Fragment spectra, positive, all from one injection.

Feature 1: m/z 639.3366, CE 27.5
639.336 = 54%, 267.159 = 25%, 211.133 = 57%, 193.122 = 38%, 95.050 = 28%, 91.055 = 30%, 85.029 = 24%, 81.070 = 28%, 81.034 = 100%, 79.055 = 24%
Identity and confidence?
Ion formula probably C33H51O12+.
Fragment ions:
  639.336: C33H51O12+ precursor
  267.159: C15H23O4+
  211.133: C12H19O3+
  193.122: C12H17O2+
  95.050: C6H7O+
  91.055: C7H7+
  85.029: C4H5O2+
  81.070: C6H9+
  81.034: C5H5O+
  79.055: C6H7+

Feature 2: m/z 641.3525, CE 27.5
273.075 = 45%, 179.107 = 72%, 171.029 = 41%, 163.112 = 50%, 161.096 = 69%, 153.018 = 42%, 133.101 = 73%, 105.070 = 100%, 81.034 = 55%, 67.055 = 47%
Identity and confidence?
Ion formula probably C33H53O12+.
Fragment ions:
  273.075: C15H13O5+
  179.107: C11H15O2+
  171.029: C7H7O5+
  163.112: C11H15O+
  161.096: C11H13O+
  153.018: C7H5O4+
  133.101: C10H13+
  105.070: C8H9+
  81.034: C5H5O+
  67.055: C5H7+

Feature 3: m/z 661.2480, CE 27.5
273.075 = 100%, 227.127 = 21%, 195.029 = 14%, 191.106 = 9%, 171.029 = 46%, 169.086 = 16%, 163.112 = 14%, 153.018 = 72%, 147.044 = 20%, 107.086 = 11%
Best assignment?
Ion formula probably C33H41O14+.
Fragment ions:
  273.075: C15H13O5+
  227.127: C12H19O4+
  195.029: C9H7O5+
  191.106: C12H15O2+
  171.029: C7H7O5+
  169.086: C9H13O3+
  163.112: C11H15O+
  153.018: C7H5O4+
  147.044: C9H7O2+
  107.086: C8H11+

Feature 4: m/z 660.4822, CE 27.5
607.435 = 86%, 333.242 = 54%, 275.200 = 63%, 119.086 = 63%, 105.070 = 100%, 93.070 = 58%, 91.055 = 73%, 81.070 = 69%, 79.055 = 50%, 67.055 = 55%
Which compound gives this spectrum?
Ion formula probably C39H66NO7+.
Fragment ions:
  607.435: C39H59O5+
  333.242: C21H33O3+
  275.200: C18H27O2+
  119.086: C9H11+
  105.070: C8H9+
  93.070: C7H9+
  91.055: C7H7+
  81.070: C6H9+
  79.055: C6H7+
  67.055: C5H7+

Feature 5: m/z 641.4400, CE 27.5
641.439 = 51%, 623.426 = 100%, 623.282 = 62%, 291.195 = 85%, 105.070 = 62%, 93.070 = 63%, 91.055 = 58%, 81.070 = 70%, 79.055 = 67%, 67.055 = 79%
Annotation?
Small ions: 105.070 C8H9+, 93.070 C7H9+, 91.055 C7H7+, 81.070 C6H9+, 79.055 C6H7+, 67.055 C5H7+. Commonly read as 91.055 (benzyl or tropylium), though other structures fit. Candidate ion formulas, none certain: C37H62NaO7+ (score 0.14, explains 90%). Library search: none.

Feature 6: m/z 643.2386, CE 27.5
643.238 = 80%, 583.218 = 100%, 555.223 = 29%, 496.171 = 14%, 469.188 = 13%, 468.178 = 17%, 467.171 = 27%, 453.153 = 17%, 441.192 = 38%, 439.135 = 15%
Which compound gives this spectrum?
C34H35N4O9+; most likely C34H34N4O9 as [M+H]+. No structure assigned.
Fragment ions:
  643.238: C34H35N4O9+ precursor
  583.218: C32H31N4O7+
  555.223: C31H31N4O6+
  496.171: C25H26N3O8+
  453.153: C23H23N3O7+•
  439.135: C31H19O3+

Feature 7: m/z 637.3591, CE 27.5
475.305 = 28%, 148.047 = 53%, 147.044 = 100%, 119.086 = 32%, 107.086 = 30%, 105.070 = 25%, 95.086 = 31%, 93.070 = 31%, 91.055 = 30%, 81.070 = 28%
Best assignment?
Small ions: 119.086 C9H11+, 107.086 C8H11+, 105.070 C8H9+, 95.086 C7H11+, 93.070 C7H9+, 91.055 C7H7+, 81.070 C6H9+. Commonly read as 91.055 (benzyl or tropylium), though other structures fit. No confident formula. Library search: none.

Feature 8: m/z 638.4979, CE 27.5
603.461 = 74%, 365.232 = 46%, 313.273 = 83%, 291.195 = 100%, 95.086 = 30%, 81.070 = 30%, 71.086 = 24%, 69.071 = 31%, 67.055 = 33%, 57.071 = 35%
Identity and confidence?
Ion formula probably C37H68NO7+.
Fragment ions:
  603.461: C37H63O6+
  365.232: C21H33O5+
  313.273: C19H37O3+
  291.195: C18H27O3+
  95.086: C7H11+
  81.070: C6H9+
  71.086: C5H11+
  69.071: C5H9+
  67.055: C5H7+
  57.071: C4H9+

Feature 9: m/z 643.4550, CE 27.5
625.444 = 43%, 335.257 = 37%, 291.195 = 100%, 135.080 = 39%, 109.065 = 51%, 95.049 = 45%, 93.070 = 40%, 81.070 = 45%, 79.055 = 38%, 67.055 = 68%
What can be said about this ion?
Ion formula probably C39H63O7+.
Fragment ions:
  335.257: C21H35O3+
  291.195: C18H27O3+
  135.080: C9H11O+
  109.065: C7H9O+
  95.049: C6H7O+
  93.070: C7H9+
  81.070: C6H9+
  79.055: C6H7+
  67.055: C5H7+

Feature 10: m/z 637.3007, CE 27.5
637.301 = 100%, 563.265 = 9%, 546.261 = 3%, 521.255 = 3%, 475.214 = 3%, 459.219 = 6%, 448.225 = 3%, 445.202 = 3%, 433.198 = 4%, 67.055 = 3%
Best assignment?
Ion formula probably C37H41N4O6+.
Fragment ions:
  637.301: C37H41N4O6+ precursor
  563.265: C34H35N4O4+
  546.261: C31H36N3O6+
  521.255: C32H33N4O3+
  459.219: C30H27N4O+
  67.055: C5H7+

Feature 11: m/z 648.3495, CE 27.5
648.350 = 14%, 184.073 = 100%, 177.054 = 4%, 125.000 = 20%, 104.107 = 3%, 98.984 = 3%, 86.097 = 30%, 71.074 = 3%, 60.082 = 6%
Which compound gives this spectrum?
Small ions: 86.097 C5H12N+. Candidate ion formulas, none certain: C31H55NO11P+ (score 0.36, explains 92%); C36H51NNaO8+ (score 0.20, explains 92%). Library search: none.

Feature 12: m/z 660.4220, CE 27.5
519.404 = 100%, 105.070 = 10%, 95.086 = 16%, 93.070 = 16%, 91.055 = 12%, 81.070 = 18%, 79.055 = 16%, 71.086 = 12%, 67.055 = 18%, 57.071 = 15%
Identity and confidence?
Ion formula probably C34H63NO9P+.
Fragment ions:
  519.404: C32H55O5+
  105.070: C8H9+
  95.086: C7H11+
  93.070: C7H9+
  91.055: C7H7+
  81.070: C6H9+
  79.055: C6H7+
  71.086: C5H11+
  67.055: C5H7+
  57.071: C4H9+

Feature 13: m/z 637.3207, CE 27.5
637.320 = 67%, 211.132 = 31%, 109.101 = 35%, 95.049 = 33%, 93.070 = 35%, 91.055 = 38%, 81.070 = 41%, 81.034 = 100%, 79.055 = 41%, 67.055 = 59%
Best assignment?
Ion formula probably C33H49O12+.
Fragment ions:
  637.320: C33H49O12+ precursor
  211.132: C12H19O3+
  109.101: C8H13+
  95.049: C6H7O+
  93.070: C7H9+
  91.055: C7H7+
  81.070: C6H9+
  81.034: C5H5O+
  79.055: C6H7+
  67.055: C5H7+

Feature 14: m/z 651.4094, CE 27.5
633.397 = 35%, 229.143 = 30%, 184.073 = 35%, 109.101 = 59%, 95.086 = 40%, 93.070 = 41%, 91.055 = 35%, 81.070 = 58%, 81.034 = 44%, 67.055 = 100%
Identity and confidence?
Small ions: 109.101 C8H13+, 95.086 C7H11+, 93.070 C7H9+, 91.055 C7H7+, 81.070 C6H9+, 81.034 C5H5O+. Commonly read as 91.055 (benzyl or tropylium), though other structures fit. No confident formula. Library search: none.

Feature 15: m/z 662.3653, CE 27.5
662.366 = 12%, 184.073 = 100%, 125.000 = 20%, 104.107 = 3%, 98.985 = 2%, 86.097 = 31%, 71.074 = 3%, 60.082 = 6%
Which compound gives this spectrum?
Small ions: 86.097 C5H12N+. Candidate ion formulas, none certain: C32H57NO11P+ (score 0.38, explains 86%); C37H53NNaO8+ (score 0.24, explains 86%). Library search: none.

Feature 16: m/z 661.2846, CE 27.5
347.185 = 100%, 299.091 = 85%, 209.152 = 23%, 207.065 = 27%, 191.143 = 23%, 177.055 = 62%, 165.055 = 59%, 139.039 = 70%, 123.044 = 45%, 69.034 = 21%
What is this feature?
Small ions: 139.039 C7H7O3+, 123.044 C7H7O2+. No confident formula. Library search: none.

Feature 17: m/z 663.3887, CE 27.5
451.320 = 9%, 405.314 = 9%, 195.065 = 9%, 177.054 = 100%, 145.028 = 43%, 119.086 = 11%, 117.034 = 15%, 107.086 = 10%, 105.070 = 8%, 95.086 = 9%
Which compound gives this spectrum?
C40H55O8+; most likely C40H54O8 as [M+H]+. No structure assigned.
Fragment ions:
  451.320: C30H43O3+
  405.314: C29H41O+
  195.065: C10H11O4+
  177.054: C10H9O3+
  145.028: C9H5O2+
  119.086: C9H11+
  117.034: C8H5O+
  107.086: C8H11+
  105.070: C8H9+
  95.086: C7H11+

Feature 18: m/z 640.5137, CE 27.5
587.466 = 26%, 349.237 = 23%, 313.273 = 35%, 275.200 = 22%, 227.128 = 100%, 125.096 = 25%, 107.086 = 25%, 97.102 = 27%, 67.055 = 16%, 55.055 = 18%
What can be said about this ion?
Ion formula probably C37H70NO7+.
Fragment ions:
  587.466: C37H63O5+
  349.237: C21H33O4+
  313.273: C19H37O3+
  275.200: C18H27O2+
  227.128: C12H19O4+
  125.096: C8H13O+
  107.086: C8H11+
  97.102: C7H13+
  67.055: C5H7+
  55.055: C4H7+

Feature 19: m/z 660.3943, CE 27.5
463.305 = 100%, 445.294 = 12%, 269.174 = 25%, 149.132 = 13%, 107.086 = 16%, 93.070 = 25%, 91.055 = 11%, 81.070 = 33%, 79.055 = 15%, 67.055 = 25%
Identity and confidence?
C33H58NO12+; most likely C33H54O12 as [M+NH4]+. No structure assigned.
Fragment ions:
  463.305: C27H43O6+
  269.174: C15H25O4+
  149.132: C11H17+
  107.086: C8H11+
  93.070: C7H9+
  91.055: C7H7+
  81.070: C6H9+
  79.055: C6H7+
  67.055: C5H7+

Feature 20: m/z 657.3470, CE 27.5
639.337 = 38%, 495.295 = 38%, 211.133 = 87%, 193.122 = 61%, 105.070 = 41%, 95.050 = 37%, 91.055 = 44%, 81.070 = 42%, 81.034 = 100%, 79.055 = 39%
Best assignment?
C33H53O13+; most likely C33H52O13 as [M+H]+. No structure assigned.
Fragment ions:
  639.337: C33H51O12+
  495.295: C27H43O8+
  211.133: C12H19O3+
  193.122: C12H17O2+
  105.070: C8H9+
  95.050: C6H7O+
  91.055: C7H7+
  81.070: C6H9+
  81.034: C5H5O+
  79.055: C6H7+

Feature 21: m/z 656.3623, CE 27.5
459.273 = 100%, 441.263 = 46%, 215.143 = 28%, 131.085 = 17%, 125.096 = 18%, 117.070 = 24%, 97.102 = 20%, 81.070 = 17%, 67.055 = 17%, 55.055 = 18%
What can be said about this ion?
C33H54NO12+; most likely C33H50O12 as [M+NH4]+. No structure assigned.
Fragment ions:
  459.273: C27H39O6+
  215.143: C15H19O+
  131.085: C10H11+
  125.096: C8H13O+
  117.070: C9H9+
  97.102: C7H13+
  81.070: C6H9+
  67.055: C5H7+
  55.055: C4H7+

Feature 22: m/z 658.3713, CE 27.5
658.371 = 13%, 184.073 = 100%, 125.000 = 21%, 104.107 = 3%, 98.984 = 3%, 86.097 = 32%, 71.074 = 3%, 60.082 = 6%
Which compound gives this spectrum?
Small ions: 86.097 C5H12N+. Candidate ion formulas, none certain: C33H57NO10P+ (score 0.28, explains 89%). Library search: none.

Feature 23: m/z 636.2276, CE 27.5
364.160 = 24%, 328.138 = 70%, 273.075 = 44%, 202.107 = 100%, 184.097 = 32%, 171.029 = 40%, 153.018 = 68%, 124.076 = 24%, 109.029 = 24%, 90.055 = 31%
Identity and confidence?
Ion formula probably C30H38NO14+.
Fragment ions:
  364.160: C15H26NO9+
  328.138: C15H22NO7+
  273.075: C15H13O5+
  202.107: C9H16NO4+
  184.097: C9H14NO3+
  171.029: C7H7O5+
  153.018: C7H5O4+
  109.029: C6H5O2+

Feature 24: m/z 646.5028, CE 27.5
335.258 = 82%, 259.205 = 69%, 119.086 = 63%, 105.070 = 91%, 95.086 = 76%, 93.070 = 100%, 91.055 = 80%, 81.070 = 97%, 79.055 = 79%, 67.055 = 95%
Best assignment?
Ion formula probably C39H68NO6+.
Fragment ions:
  335.258: C21H35O3+
  259.205: C18H27O+
  119.086: C9H11+
  105.070: C8H9+
  95.086: C7H11+
  93.070: C7H9+
  91.055: C7H7+
  81.070: C6H9+
  79.055: C6H7+
  67.055: C5H7+

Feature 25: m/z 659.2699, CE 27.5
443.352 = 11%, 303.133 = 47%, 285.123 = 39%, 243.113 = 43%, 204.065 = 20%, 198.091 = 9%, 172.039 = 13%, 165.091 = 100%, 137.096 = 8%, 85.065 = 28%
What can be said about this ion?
Small ions: 137.096 C9H13O+, 85.065 C5H9O+. Candidate ion formulas, none certain: C35H39N4O9+ (score 0.26, explains 92%). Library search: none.

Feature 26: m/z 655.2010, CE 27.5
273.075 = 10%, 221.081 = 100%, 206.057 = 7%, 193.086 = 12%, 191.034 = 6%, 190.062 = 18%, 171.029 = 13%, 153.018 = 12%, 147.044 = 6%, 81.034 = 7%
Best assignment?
Ion formula probably C33H35O14+.
Fragment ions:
  273.075: C15H13O5+
  221.081: C12H13O4+
  193.086: C11H13O3+
  191.034: C10H7O4+
  190.062: C11H10O3+•
  171.029: C7H7O5+
  153.018: C7H5O4+
  147.044: C9H7O2+
  81.034: C5H5O+

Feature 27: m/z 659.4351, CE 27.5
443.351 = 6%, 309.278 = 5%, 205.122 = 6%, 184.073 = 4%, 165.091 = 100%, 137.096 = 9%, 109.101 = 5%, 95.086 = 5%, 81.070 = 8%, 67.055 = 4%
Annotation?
Candidate ion formulas, none certain: C35H63O11+ (score 0.72, explains 95%). Top candidate: [M+H]+ of C35H62O11. Under C35H63O11+: peaks explained: 309.278 C20H37O2+, 205.122 C13H17O2+, 165.091 C10H13O2+, 137.096 C9H13O+, 109.101 C8H13+, 95.086 C7H11+, 81.070 C6H9+, 67.055 C5H7+. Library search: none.

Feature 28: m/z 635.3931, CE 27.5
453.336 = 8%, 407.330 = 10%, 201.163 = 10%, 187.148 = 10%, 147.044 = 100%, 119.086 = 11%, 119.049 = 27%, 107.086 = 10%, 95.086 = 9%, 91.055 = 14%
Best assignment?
Tentatively 3-O-Coumaroylarjunolic acid, CC1(C)CCC2(C(=O)O)CCC3(C)C(=CCC4C5(C)CC(O)C(OC(=O)C=Cc6ccc(O)cc6)C(C)(CO)C5CCC43C)C2C1 or a related isomer (C39H54O7, [M+H]+). Class: Prenol lipids.
Possible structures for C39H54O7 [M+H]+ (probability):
  3-O-trans-p-coumaroyltormentic acid, CC1CCC2(C(=O)O)CCC3(C)C(=CCC4C5(C)CC(O)C(OC(=O)C=Cc6ccc(O)cc6)C(C)(C)C5CCC43C)C2C1(C)O: 17%
  3-O-Coumaroylarjunolic acid, CC1(C)CCC2(C(=O)O)CCC3(C)C(=CCC4C5(C)CC(O)C(OC(=O)C=Cc6ccc(O)cc6)C(C)(CO)C5CCC43C)C2C1: 4%
  CC1(C)CCC2(C(=O)O)CCC3(C)C(=CCC4C5(C)CC(O)C(O)C(C)(COC(=O)C=Cc6ccc(O)cc6)C5CCC43C)C2C1: 4%
  3-O-Coumaroylasiatic acid, CC1CCC2(C(=O)O)CCC3(C)C(=CCC4C5(C)CC(O)C(OC(=O)C=Cc6ccc(O)cc6)C(C)(CO)C5CCC43C)C2C1C: 3%
  something else: 72%
Fragment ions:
  453.336: C30H45O3+
  407.330: C29H43O+
  201.163: C15H21+
  187.148: C14H19+
  147.044: C9H7O2+
  119.086: C9H11+
  119.049: C8H7O+
  107.086: C8H11+
  95.086: C7H11+
  91.055: C7H7+

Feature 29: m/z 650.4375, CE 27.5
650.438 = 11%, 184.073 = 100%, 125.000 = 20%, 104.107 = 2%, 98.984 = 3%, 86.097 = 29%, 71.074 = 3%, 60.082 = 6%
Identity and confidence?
Likely the lipid PC 25:1;O (C33H65NO9P, [M]+).
Fragment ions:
  650.438: C33H65NO9P+ precursor
  184.073: C5H15NO4P+
  125.000: C2H6O4P+
  86.097: C5H12N+
  60.082: C3H10N+

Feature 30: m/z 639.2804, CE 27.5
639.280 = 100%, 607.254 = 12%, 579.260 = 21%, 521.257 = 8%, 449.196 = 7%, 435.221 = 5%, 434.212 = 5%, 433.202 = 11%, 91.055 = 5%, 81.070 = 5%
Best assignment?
Ion formula probably C36H39N4O7+.
Possible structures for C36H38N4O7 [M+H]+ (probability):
  CCC1=C(C)C2=NC1=CC1=NC3=C(C4=NC(=CC5=NC(=C2)C(C)=C5C)C(C)C4CCC(=O)OC)C(OC)(C(=O)OC)OC(=O)C3=C1C (in silico): 6%
  C=CC1=C(C)C2=CC3=NC(=C(C)C3=CO)C=C3NC(=C(CC(=O)OC)C4=NC(=CC1=N2)C(C)=C4C(=O)OC)C(CCC(=O)OC)C3C: 4%
  something else: 90%
Fragment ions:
  639.280: C36H39N4O7+ precursor
  607.254: C35H35N4O6+
  579.260: C34H35N4O5+
  435.221: C30H29NO2+•
  434.212: C30H28NO2+
  91.055: C7H7+
  81.070: C6H9+

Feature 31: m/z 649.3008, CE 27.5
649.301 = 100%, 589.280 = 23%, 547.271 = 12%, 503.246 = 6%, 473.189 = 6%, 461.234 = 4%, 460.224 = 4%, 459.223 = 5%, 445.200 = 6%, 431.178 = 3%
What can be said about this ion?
Losses from the precursor: C2H4O2 to 589.280. No confident formula. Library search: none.

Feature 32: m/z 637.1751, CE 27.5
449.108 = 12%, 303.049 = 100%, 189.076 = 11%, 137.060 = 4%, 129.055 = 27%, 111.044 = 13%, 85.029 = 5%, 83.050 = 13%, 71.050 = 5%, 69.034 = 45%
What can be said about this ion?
Tentatively Quercetin 3-(4''-acetylrhamnoside) 7-rhamnoside, CC(=O)OC1C(C)OC(Oc2c(-c3ccc(O)c(O)c3)oc3cc(OC4OC(C)C(O)C(O)C4O)cc(O)c3c2=O)C(O)C1O or a related isomer (C29H32O16, [M+H]+). Class: Flavonoids.
Possible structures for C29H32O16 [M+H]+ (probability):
  Quercetin 3-(4''-acetylrhamnoside) 7-rhamnoside, CC(=O)OC1C(C)OC(Oc2c(-c3ccc(O)c(O)c3)oc3cc(OC4OC(C)C(O)C(O)C4O)cc(O)c3c2=O)C(O)C1O: 53%
  something else: 47%
Fragment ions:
  449.108: C21H21O11+
  303.049: C15H11O7+
  189.076: C8H13O5+
  137.060: C8H9O2+
  129.055: C6H9O3+
  111.044: C6H7O2+
  85.029: C4H5O2+
  83.050: C5H7O+
  71.050: C4H7O+
  69.034: C4H5O+

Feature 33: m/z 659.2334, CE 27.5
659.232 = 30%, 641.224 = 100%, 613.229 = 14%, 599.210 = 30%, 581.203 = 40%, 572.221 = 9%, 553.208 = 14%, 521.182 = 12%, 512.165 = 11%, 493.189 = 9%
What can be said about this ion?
Likely Cc1c(CCC(=O)O)c2cc3[nH]c(cc4nc(cc5nc(cc1[nH]2)C(=O)C5(C)CC(=O)O)C(=O)C4(C)CC(=O)O)c(C)c3CCC(=O)O (C34H34N4O10, [M+H]+).
Possible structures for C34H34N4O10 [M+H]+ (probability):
  Cc1c(CCC(=O)O)c2cc3[nH]c(cc4nc(cc5nc(cc1[nH]2)C(=O)C5(C)CC(=O)O)C(=O)C4(C)CC(=O)O)c(C)c3CCC(=O)O: 73%
  something else: 27%
Fragment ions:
  659.232: C34H35N4O10+ precursor
  641.224: C34H33N4O9+
  613.229: C33H33N4O8+
  581.203: C32H29N4O7+

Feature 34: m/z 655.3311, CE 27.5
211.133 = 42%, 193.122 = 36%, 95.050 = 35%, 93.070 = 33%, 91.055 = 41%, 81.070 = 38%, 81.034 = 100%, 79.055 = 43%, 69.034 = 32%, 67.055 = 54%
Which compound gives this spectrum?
Ion formula probably C33H51O13+.
Fragment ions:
  211.133: C12H19O3+
  193.122: C12H17O2+
  95.050: C6H7O+
  93.070: C7H9+
  91.055: C7H7+
  81.070: C6H9+
  81.034: C5H5O+
  79.055: C6H7+
  69.034: C4H5O+
  67.055: C5H7+
